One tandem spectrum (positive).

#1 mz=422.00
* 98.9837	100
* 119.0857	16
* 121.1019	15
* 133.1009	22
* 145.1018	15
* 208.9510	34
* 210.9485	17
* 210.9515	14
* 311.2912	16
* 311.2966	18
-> Likely inorganic or metal-containing ion. A better scan would help confirm this. Retention time: 15.2 min.

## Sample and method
Source given for the study: Water
Preparation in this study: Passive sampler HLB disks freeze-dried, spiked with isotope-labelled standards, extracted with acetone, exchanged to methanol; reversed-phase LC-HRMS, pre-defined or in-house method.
Method: in-house method, reversed-phase LC-HRMS
Material: river water passive sampler extract
